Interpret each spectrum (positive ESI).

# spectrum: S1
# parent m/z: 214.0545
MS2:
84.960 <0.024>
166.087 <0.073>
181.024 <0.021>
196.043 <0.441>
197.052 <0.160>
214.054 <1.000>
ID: Likely formula C9H11NO3S ([M+H]+, ion C9H12NO3S+). This scan alone may not settle the call. Confidence 0.83. tR 2.6 min.
Candidates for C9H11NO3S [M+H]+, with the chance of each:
  COc1cc2c(cc1OC)S(=O)CN2 (in silico) (0.16)
  none of these (0.84)
Fragment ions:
  166.087 C9H12NO2+ (loss of OS)
  196.043 C9H10NO2S+ (loss of H2O)
  214.054 C9H12NO3S+ precursor

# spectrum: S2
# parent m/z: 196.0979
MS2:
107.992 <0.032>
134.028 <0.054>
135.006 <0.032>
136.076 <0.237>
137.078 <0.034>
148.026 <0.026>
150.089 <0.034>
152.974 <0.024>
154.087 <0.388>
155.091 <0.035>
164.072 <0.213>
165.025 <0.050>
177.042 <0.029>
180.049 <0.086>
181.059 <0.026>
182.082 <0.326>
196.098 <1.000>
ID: Losses from the precursor: CH4O to 164.072, C2H2O to 154.087, C2H4O2 to 136.076. No formula scored well. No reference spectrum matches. tR 2.8 min.

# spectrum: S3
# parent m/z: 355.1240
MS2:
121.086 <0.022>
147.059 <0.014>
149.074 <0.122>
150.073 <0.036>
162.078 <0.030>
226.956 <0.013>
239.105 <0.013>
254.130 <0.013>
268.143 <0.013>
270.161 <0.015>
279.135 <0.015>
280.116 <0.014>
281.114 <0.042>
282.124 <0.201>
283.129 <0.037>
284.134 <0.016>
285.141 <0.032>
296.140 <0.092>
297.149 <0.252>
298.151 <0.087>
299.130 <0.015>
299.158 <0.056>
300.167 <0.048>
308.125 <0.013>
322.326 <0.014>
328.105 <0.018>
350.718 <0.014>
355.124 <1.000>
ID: Ranked ion formulas (unconfirmed): C16H24N2O3PS+, score 0.08. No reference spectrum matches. tR 2.9 min.

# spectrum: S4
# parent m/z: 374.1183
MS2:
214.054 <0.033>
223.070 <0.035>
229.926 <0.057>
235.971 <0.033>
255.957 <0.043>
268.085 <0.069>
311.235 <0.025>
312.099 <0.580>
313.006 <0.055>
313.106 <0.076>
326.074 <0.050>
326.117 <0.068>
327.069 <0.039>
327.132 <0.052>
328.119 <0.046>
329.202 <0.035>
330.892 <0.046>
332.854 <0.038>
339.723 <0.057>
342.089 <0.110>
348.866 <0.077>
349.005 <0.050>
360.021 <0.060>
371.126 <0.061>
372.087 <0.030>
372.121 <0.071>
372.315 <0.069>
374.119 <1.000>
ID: Losses from the precursor: CH4O to 342.089. Ranked ion formulas (unconfirmed): C26H16NO2+, score 0.26. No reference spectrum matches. tR 2.9 min.

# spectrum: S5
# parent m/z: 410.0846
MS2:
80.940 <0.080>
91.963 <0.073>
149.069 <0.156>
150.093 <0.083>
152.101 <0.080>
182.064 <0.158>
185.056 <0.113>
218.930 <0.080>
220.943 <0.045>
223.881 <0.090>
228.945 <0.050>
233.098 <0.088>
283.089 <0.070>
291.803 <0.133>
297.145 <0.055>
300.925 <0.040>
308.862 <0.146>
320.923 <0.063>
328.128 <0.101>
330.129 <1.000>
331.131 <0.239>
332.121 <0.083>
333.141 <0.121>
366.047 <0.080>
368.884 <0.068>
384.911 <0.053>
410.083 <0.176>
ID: Losses from the precursor: SO3 to 330.129. Ranked ion formulas (unconfirmed): C17H20N3O5S2+, score 0.11. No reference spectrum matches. tR 2.9 min.

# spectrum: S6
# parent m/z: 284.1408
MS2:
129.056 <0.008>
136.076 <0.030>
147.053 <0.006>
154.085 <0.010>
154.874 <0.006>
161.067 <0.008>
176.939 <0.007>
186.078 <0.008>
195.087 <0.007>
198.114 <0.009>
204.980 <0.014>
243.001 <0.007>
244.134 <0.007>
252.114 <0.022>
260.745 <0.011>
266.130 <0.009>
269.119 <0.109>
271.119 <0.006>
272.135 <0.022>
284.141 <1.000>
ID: Losses from the precursor: CH4O to 252.114. Ranked ion formulas (unconfirmed): C15H23ClNO2+, score 0.08. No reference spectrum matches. tR 2.9 min.

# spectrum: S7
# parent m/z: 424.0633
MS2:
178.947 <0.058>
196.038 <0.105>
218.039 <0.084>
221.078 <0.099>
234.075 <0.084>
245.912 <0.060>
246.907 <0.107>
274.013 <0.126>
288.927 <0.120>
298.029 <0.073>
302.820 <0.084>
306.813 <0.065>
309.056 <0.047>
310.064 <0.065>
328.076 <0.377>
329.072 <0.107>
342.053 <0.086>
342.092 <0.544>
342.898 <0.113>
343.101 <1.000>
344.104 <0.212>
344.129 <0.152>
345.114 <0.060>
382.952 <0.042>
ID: Ranked ion formulas (unconfirmed): C25H14NO4S+, score 0.10. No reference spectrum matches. tR 3.0 min.

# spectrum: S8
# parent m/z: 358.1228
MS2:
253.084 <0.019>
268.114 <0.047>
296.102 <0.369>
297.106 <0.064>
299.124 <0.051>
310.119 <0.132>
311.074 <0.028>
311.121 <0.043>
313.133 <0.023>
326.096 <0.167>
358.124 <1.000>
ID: Losses from the precursor: CH4O to 326.096, CH4S to 310.119. Ranked ion formulas (unconfirmed): C18H20N3O3S+, score 0.46. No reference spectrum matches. tR 3.0 min.

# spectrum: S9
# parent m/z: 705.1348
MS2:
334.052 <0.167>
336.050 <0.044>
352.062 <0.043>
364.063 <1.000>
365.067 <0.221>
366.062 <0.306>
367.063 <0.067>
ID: Likely alpha-Hydroxymidazolam, OCc1ncc2n1-c1ccc(Cl)cc1C(c1ccccc1F)=NC2 (C18H13ClFN3O, [2M+Na]+). Likely class: Benzodiazepines. This ion alone may not settle the call. Confidence 0.85. tR 3.0 min.

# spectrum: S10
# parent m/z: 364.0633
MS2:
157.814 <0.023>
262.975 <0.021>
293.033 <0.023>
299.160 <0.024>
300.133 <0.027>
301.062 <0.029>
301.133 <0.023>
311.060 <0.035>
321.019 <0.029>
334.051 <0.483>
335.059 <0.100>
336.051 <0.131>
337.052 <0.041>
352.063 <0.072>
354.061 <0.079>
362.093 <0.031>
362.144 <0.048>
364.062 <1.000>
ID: Tentatively alpha-Hydroxymidazolam, OCc1ncc2n1-c1ccc(Cl)cc1C(c1ccccc1F)=NC2 (C18H13ClFN3O, [M+Na]+). This ion alone may not settle the call. Confidence 0.59. tR 3.0 min.
Fragment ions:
  321.019 C16H8ClFN2NaO+ (loss of C2H5N)
  334.051 C17H11ClFN3Na+ (loss of CH2O)
  364.062 C18H13ClFN3NaO+ precursor

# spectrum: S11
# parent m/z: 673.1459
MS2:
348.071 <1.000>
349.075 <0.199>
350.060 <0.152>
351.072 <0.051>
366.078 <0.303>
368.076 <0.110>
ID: Likely Midazolam, Cc1ncc2n1-c1ccc(Cl)cc1C(c1ccccc1F)=NC2 (C18H13ClFN3, [2M+Na]+). Likely class: Benzodiazepines. This ion alone may not settle the call. Confidence 0.87. tR 3.0 min.

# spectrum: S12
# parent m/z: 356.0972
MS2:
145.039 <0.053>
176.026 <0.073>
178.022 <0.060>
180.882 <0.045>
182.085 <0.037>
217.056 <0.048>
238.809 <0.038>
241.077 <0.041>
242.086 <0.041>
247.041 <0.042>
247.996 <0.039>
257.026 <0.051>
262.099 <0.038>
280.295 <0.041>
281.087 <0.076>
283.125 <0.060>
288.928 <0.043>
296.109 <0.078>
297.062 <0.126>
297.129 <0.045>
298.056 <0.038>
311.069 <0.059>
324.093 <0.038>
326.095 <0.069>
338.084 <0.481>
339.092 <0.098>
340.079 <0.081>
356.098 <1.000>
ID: Likely formula C19H15ClFN3O ([M+H]+, ion C19H16ClFN3O+). Likely class: Benzodiazepines. Confidence 0.80. tR 3.1 min.
Candidates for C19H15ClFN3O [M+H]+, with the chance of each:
  Cc1nc(CO)c2n1-c1ccc(Cl)cc1C(c1ccccc1F)=NC2 (0.10)
  Cc1c(CO)nc2n1-c1ccc(Cl)cc1C(c1ccccc1F)=NC2 (0.08)
  none of these (0.82)
Fragment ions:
  145.039 C8H5N2O+
  247.041 C13H9ClFN2+
  257.026 C14H7ClFN2+ (loss of C5H9NO)
  283.125 C17H16FN2O+ (loss of C2ClN)
  298.056 C16H10ClFN3+ (loss of C3H6O)
  338.084 C19H14ClFN3+ (loss of H2O)
  356.098 C19H16ClFN3O+ precursor

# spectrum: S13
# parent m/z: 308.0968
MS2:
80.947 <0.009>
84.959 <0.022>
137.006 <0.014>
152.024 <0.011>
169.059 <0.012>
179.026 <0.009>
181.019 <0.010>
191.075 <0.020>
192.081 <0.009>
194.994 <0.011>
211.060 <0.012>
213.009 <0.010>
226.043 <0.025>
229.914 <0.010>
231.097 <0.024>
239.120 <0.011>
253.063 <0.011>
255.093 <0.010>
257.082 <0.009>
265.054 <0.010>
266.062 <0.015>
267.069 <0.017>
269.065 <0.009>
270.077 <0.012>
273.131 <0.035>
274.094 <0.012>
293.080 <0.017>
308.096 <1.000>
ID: Ion formula probably C18H15ClN3+. This scan alone may not settle the call. tR 3.1 min.

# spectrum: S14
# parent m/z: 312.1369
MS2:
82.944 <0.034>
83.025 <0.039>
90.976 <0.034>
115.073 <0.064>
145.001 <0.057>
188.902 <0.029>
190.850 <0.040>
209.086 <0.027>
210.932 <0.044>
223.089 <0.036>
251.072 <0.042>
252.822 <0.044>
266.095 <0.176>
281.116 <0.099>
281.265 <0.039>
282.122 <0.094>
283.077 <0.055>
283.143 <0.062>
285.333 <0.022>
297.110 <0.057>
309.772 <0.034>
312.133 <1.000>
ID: Losses from the precursor: C2H6O to 266.095. Low-mass fragments fit 83.025 C3H3N2O+. Ranked ion formulas (unconfirmed): C15H23NO4P+, score 0.15. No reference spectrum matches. tR 3.2 min.

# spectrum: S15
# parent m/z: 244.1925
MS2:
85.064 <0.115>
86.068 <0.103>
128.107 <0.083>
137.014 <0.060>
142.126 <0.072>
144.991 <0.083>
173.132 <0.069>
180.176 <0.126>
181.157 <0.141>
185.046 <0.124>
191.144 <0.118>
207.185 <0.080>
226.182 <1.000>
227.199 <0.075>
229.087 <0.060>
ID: Ion formula probably C13H26NO3+. tR 3.4 min.

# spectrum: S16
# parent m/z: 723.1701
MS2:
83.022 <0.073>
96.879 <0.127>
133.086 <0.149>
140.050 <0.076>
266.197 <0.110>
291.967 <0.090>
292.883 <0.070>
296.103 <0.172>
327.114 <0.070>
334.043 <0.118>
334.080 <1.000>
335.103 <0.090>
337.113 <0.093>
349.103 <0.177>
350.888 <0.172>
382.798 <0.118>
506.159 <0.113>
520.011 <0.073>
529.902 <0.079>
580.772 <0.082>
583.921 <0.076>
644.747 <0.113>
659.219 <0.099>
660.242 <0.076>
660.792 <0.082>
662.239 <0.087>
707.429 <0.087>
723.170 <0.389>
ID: Low-mass fragments fit 83.022 C3H3N2O+. Ranked ion formulas (unconfirmed): C30H36NaO19+, score 0.09. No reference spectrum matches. tR 3.8 min.

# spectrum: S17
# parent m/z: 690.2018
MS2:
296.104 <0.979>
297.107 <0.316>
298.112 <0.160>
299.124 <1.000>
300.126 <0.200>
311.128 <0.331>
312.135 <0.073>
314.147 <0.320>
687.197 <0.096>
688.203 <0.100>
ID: Ranked ion formulas (unconfirmed): C32H36NO16+, score 0.34. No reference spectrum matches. tR 3.9 min.

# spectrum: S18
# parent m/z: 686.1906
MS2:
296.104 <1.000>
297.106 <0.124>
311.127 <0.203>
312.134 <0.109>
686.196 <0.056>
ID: Ranked ion formulas (unconfirmed): C29H36NO18+, score 0.41. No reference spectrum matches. tR 4.0 min.

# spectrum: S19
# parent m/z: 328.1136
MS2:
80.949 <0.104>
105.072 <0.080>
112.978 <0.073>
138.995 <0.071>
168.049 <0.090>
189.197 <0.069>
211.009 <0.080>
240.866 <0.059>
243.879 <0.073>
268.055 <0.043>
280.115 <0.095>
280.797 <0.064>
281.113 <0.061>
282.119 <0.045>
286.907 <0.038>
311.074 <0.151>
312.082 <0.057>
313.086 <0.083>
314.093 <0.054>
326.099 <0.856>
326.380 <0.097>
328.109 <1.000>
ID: Ranked ion formulas (unconfirmed): C13H18N3O7+, score 0.13. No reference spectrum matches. tR 6.0 min.

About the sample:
Source: Homo sapiens
Acquired on: maXis
Run type: standard
Study: DrugMetabolism
